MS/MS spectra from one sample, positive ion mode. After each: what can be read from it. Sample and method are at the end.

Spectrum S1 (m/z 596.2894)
70.0654 (11) C4H8N+ / 84.0444 (5) C4H6NO+ / 86.0965 (9) C5H12N+ / 89.0596 (21) C4H9O2+ / 90.0632 (2) / 116.0705 (3) C5H10NO2+ / 126.0549 (9) C6H8NO2+ / 133.0860 (13) / 134.0895 (3) / 138.0548 (16) C7H8NO2+ / 144.0650 (3) C6H10NO3+ / 168.0654 (3) C8H10NO3+ / 186.0756 (2) C8H12NO4+ / 201.1227 (2) C9H17N2O3+ / 204.0869 (3) / 393.2095 (47) / 394.2129 (5) / 596.2889 (100) precursor
Call: Ion formula probably C27H42N5O10+. A better scan would help confirm this. Retention 2.3 min.

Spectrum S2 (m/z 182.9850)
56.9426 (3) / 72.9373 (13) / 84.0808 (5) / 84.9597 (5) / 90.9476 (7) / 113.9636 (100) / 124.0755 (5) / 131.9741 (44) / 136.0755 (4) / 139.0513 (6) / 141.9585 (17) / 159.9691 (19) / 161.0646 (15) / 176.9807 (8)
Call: Reads as inorganic or metal-containing ion. Retention 2.2 min.

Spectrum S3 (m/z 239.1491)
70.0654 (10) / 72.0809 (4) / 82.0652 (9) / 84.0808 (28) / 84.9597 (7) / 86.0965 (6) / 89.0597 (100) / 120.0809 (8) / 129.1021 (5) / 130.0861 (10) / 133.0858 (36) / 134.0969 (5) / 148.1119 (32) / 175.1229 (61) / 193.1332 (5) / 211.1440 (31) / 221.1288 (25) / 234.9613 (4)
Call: Small ions: 134.0969 C9H12N+, 130.0861 C6H12NO2+, 120.0809 C8H10N+, 89.0597 C4H9O2+, 86.0965 C5H12N+, 84.0808 C5H10N+, 82.0652 C5H8N+, 70.0654 C4H8N+. Retention 2.2 min.

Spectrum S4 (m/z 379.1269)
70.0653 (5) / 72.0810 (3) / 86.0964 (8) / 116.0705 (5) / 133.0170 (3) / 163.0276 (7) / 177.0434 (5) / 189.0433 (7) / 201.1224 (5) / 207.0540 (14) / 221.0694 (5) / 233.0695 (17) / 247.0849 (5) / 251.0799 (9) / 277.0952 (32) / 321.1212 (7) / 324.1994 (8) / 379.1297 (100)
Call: Reads as metal adduct ion. Retention 2.1 min.

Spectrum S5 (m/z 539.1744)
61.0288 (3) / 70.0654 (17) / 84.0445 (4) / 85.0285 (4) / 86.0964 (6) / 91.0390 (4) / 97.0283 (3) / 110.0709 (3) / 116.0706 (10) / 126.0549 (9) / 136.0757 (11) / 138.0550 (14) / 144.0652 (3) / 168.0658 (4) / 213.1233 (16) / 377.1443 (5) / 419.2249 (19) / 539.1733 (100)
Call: Small ions: 168.0658 C8H10NO3+, 144.0652 C6H10NO3+, 138.0550 C7H8NO2+, 136.0757 C8H10NO+, 126.0549 C6H8NO2+, 116.0706 C5H10NO2+, 110.0709 C5H8N3+, 97.0283 C5H5O2+, 91.0390 C3H7O3+, 86.0964 C5H12N+, 85.0285 C4H5O2+, 84.0445 C4H6NO+, 70.0654 C4H8N+, 61.0288 C2H5O2+. Retention 2.3 min.

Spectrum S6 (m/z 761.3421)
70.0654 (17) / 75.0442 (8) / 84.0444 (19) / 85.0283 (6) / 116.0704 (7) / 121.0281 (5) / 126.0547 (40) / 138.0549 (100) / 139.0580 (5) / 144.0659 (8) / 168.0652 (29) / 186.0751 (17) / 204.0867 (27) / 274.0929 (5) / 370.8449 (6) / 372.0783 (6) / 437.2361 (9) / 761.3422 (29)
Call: Small ions: 144.0659 C6H10NO3+, 138.0549 C7H8NO2+, 126.0547 C6H8NO2+, 116.0704 C5H10NO2+, 85.0283 C4H5O2+, 84.0444 C4H6NO+, 75.0442 C3H7O2+, 70.0654 C4H8N+. Retention 2.3 min.

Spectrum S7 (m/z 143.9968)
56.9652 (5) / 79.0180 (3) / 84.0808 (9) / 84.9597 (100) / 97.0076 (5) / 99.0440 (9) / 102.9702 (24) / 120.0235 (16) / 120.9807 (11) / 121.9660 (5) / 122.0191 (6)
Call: Reads as inorganic or metal-containing ion. Retention 2.3 min.

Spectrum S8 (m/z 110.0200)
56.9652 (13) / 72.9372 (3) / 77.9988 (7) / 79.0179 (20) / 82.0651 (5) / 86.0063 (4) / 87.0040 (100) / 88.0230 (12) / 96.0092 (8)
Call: Probably not a sample metabolite as such: magnesium adduct ion, MgC2H4N3O+. A better scan would help confirm this. Retention 2.2 min.

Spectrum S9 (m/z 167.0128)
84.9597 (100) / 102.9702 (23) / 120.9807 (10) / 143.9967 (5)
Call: Reads as inorganic or metal-containing ion. Retention 2.3 min.

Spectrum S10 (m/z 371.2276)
70.0653 (3) / 72.0810 (6) / 86.0964 (6) / 87.0440 (6) C4H7O2+ / 89.0597 (100) C4H9O2+ from *CCOCCO / 103.0389 (18) C4H7O3+ / 116.0705 (4) / 133.0858 (49) / 177.1120 (10) C8H17O4+ from *CCOCCOCCOCCO
Call: [M+H]+ of C16H34O9, probably Octaethylene glycol, OCCOCCOCCOCCOCCOCCOCCOCCO. Retention 2.2 min.
Possible structures for C16H34O9 [M+H]+ (probability): Octaethylene glycol, OCCOCCOCCOCCOCCOCCOCCOCCO (0.89); not listed (0.11)

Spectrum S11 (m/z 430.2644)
70.0654 (10) / 72.0810 (11) / 86.0964 (19) / 87.0440 (26) C4H7O2+ / 89.0597 (67) C4H9O2+ / 103.0389 (100) C4H7O3+ / 105.0697 (6) C8H9+ / 116.0705 (8) / 131.0702 (14) C6H11O3+ / 133.0858 (56) / 147.0651 (15) C6H11O4+ / 163.0964 (6) C7H15O4+ / 175.0963 (7) C8H15O4+ / 177.1119 (17) C8H17O4+ / 191.0912 (8) C8H15O5+ / 235.1176 (9) C10H19O6+ / 385.2068 (24) C16H33O10+ loss of C2H7N / 430.2594 (9) precursor
Call: Tentatively CCOC(=O)COCCOCCOCCOCCOCCOCCOCCO (C18H36O10, [M+NH4]+). Retention 2.3 min.
Possible structures for C18H36O10 [M+NH4]+ (probability): CCOC(=O)COCCOCCOCCOCCOCCOCCOCCO (0.66); COC(=O)CCOCCOCCOCCOCCOCCOCCOCCO (0.05); not listed (0.29)

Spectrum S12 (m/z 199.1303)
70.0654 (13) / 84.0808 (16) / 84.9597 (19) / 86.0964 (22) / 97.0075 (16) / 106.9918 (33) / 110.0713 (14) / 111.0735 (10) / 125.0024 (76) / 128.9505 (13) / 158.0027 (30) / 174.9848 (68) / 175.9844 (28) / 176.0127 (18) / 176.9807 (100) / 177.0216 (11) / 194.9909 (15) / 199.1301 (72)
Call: Small ions: 110.0713 C5H8N3+. Retention 2.2 min.

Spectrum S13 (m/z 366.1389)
70.0654 (41) C4H8N+ / 72.0809 (17) C4H10N+ / 84.0445 (16) C4H6NO+ / 86.0964 (82) C5H12N+ / 110.0712 (63) / 116.0705 (18) C5H10NO2+ / 120.0806 (26) C8H10N+ / 126.0548 (24) C6H8NO2+ / 138.0549 (100) C7H8NO2+ / 157.1335 (40) / 168.0655 (36) C8H10NO3+ / 178.1341 (23) / 186.0761 (18) C8H12NO4+ / 204.0868 (20) C8H14NO5+ / 205.0907 (69) / 223.1552 (60) / 251.1498 (58) C11H23O6+ / 347.1673 (40)
Call: Ion formula probably C14H24NO10+. Retention 2.2 min.

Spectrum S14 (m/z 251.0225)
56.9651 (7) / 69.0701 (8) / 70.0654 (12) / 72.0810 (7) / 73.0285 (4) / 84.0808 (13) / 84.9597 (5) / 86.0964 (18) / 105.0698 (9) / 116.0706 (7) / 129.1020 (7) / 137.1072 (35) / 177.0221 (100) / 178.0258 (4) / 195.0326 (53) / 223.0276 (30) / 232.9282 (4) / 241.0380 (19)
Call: Probably not a sample metabolite as such: calcium adduct ion, CaC10H11O5+. A better scan would help confirm this. Retention 2.2 min.

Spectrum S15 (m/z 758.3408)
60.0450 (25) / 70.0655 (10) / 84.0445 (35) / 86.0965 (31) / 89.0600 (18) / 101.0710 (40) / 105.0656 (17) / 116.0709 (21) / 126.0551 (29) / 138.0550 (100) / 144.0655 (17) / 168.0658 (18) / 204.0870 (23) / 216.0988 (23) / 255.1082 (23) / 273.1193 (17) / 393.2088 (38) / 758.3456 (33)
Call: Small ions: 168.0658 C8H10NO3+, 144.0655 C6H10NO3+, 138.0550 C7H8NO2+, 126.0551 C6H8NO2+, 116.0709 C5H10NO2+, 105.0656 C3H9N2O2+, 101.0710 C4H9N2O+, 89.0600 C4H9O2+, 86.0965 C5H12N+, 84.0445 C4H6NO+, 70.0655 C4H8N+, 60.0450 C2H6NO+. Retention 2.3 min.

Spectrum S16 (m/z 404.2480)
70.0653 (4) C4H8N+ / 72.0810 (8) C4H10N+ / 73.0286 (5) C3H5O2+ / 86.0964 (5) C5H12N+ / 87.0441 (100) C4H7O2+ / 89.0597 (19) C4H9O2+ / 95.0491 (3) / 113.0596 (10) C6H9O2+ / 131.0701 (13) C6H11O3+ / 133.0857 (10) / 157.0859 (3) / 175.0959 (8) C8H15O4+
Call: Ion formula probably C16H38NO10+. Another ion of the same compound would help confirm this. Retention 2.2 min.

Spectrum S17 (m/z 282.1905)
70.0654 (4) / 84.0808 (3) / 87.0440 (4) / 89.0597 (100) C4H9O2+ / 133.0858 (38) / 177.1120 (22) C8H17O4+ / 282.1905 (25) precursor
Call: [M+NH4]+ of C12H24O6, probably 18-Crown-6, C1COCCOCCOCCOCCOCCO1. Retention 2.0 min.
Possible structures for C12H24O6 [M+NH4]+ (probability): 18-Crown-6, C1COCCOCCOCCOCCOCCO1 (0.78); not listed (0.22)

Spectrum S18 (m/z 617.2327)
60.0449 (25) C2H6NO+ / 70.0653 (57) C4H8N+ / 84.0444 (26) C4H6NO+ / 86.0963 (38) C5H12N+ / 116.0706 (31) C5H10NO2+ / 126.0549 (88) C6H8NO2+ / 138.0549 (94) C7H8NO2+ / 144.0651 (38) C6H10NO3+ / 168.0655 (24) C8H10NO3+ / 186.0762 (28) C8H12NO4+ / 204.0866 (39) C8H14NO5+ / 207.0541 (24) / 233.0696 (73) / 251.0804 (37) C15H11N2O2+ / 277.0944 (38) C14H15NO5+• / 365.1474 (23) C18H23NO7+• / 409.1742 (100) C23H25N2O5+ / 571.2268 (96) C29H35N2O10+ loss of CH2O2
Call: Ion formula probably C30H37N2O12+. Retention 2.2 min.

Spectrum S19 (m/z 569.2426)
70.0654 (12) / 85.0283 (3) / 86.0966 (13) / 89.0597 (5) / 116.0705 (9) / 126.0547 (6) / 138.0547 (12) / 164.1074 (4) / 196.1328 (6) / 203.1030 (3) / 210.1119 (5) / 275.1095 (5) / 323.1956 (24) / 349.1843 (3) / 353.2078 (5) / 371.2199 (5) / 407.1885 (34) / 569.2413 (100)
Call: Mass differences fit C6H10O5 to 407.1885. Small ions: 164.1074 C10H14NO+, 138.0547 C7H8NO2+, 116.0705 C5H10NO2+, 89.0597 C4H9O2+, 86.0966 C5H12N+, 85.0283 C4H5O2+, 70.0654 C4H8N+. Retention 2.2 min.

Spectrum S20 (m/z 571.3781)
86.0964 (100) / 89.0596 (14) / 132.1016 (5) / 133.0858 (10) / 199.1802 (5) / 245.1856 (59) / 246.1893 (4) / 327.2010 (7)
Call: Small ions: 89.0596 C4H9O2+, 86.0964 C5H12N+. Retention 2.1 min.

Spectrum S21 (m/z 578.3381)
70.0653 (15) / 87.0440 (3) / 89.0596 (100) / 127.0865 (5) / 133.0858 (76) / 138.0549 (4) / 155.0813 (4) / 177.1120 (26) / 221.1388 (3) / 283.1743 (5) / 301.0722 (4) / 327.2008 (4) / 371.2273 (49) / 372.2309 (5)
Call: C28H45N6O7+; most likely C28H44N6O7 as [M+H]+. No structure assigned. What was isolated is the M+1 isotope of that ion. Retention 2.2 min.

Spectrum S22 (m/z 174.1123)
70.0653 (3) / 84.0808 (5) C5H10N+ loss of C3H6O3 / 84.9597 (4) / 86.0964 (100) C5H12N+ loss of C3H4O3 / 87.0996 (3) / 128.1069 (19) C7H14NO+ loss of CH2O2 / 131.0627 (7) / 132.1018 (24) C6H14NO2+ loss of C2H2O / 153.0758 (5)
Call: [M+H]+ of C8H15NO3; a weak lead is N-acetyl-l-leucine, CC(=O)NC(CC(C)C)C(=O)O or something close to it. Retention 2.1 min.
Possible structures for C8H15NO3 [M+H]+ (probability): N-acetyl-l-leucine, CC(=O)NC(CC(C)C)C(=O)O (0.62); N-Acetyl-allo-isoleucine, CCC(C)C(NC(C)=O)C(=O)O (0.06); N-acetyl-d-norleucine, CCCCC(NC(C)=O)C(=O)O (0.06); not listed (0.26)

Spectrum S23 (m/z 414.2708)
70.0654 (37) C4H8N+ / 72.0810 (10) C4H10N+ / 84.0808 (100) C5H10N+ / 86.0965 (57) C5H12N+ / 87.0441 (8) C4H7O2+ / 89.0597 (29) / 101.1074 (8) C5H13N2+ / 116.0706 (29) C5H10NO2+ / 129.1021 (37) C6H13N2O+ / 133.0858 (20) / 168.1130 (7) C8H14N3O+ / 186.1235 (13) C8H16N3O2+ / 187.1078 (18) C8H15N2O3+ / 197.1645 (13) C11H21N2O+ / 271.2115 (8) C13H27N4O2+ / 281.1966 (15) C14H25N4O2+ / 299.2070 (33) C14H27N4O3+ / 414.2713 (36) precursor
Call: C19H36N5O5+; most likely C19H35N5O5 as [M+H]+. No structure assigned. Retention 2.3 min.

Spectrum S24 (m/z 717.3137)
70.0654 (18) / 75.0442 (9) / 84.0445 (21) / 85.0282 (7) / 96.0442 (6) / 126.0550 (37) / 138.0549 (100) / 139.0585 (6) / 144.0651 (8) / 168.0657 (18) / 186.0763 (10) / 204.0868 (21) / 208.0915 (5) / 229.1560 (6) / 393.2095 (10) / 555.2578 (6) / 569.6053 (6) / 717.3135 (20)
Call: Small ions: 168.0657 C8H10NO3+, 144.0651 C6H10NO3+, 138.0549 C7H8NO2+, 126.0550 C6H8NO2+, 96.0442 C5H6NO+, 85.0282 C4H5O2+, 84.0445 C4H6NO+, 75.0442 C3H7O2+, 70.0654 C4H8N+. Retention 2.2 min.

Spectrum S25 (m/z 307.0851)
70.0654 (11) C4H8N+ / 72.0810 (4) C4H10N+ / 86.0964 (8) / 93.0334 (5) C6H5O+ / 107.0854 (6) C8H11+ / 114.0912 (6) / 120.0443 (8) C7H6NO+ from *c1ccc(NC=O)cc1 / 123.0790 (13) C6H9N3+• / 124.0868 (35) C6H10N3+ from *Nc1nc(C)cc(C)n1 / 136.0392 (11) C7H6NO2+ / 138.0549 (5) C7H8NO2+ / 144.0806 (7) C10H10N+ / 148.0505 (10) C7H6N3O+ / 149.0960 (5) C10H13O+ / 184.0061 (23) C7H6NO3S+ from *S(=O)(=O)c1ccc(NC=O)cc1 / 204.0436 (40) C6H10N3O3S+ / 241.1081 (15) C13H13N4O+ loss of H2O2S / 307.0851 (100) precursor
Call: [M+H]+ of C13H14N4O3S, probably Cc1cc(C)nc(NS(=O)(=O)c2ccc(NC=O)cc2)n1. Retention 2.2 min.
Possible structures for C13H14N4O3S [M+H]+ (probability): Cc1cc(C)nc(NS(=O)(=O)c2ccc(NC=O)cc2)n1 (0.71); not listed (0.29)

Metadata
Species: Homo sapiens
Acquired on: Q Exactive
Study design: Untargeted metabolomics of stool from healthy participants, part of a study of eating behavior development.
Sample: clinical group: healthy; material: stool; method: C18 RP-UHPLC, Q Exactive, positive mode; extract: ethanol-water (9:1)
Study: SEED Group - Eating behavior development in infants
Keywords: Metabolomics
Accession: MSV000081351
